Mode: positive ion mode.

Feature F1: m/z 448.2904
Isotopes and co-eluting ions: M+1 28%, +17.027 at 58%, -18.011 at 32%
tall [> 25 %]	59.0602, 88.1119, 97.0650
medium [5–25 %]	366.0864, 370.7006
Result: Small ions: 97.0650 C6H9O+, 88.1119 C5H14N+, 59.0602 C2H7N2+. It comes off at 383 s. Energy setting: 30.

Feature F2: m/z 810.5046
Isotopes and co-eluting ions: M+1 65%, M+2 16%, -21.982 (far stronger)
tall [> 25 %]	184.0733, 627.4356 [C35H64O7P+]
medium [5–25 %]	86.0966 [C5H12N+], 146.9818, 751.4360
short [≤ 5 %]	93.0707, 123.1165, 185.0779, 302.9535, 323.8167, 502.7390
Result: Tentatively the lipid PC 34:3;O (C42H78NO9P, [M+K]+). This ion alone may not settle the call. It comes off at 383 s. Energy setting: 30.

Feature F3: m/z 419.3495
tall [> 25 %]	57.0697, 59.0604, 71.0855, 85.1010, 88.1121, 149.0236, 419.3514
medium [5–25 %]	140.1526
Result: Small ions: 88.1121 C5H14N+, 85.1010 C6H13+, 71.0855 C5H11+, 59.0604 C2H7N2+, 57.0697 C4H9+. The spectrum may be mixed. It comes off at 383 s. Energy setting: 30.

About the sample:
MS platform: Thermo Orbitrap ID-X Tribrid
Sample: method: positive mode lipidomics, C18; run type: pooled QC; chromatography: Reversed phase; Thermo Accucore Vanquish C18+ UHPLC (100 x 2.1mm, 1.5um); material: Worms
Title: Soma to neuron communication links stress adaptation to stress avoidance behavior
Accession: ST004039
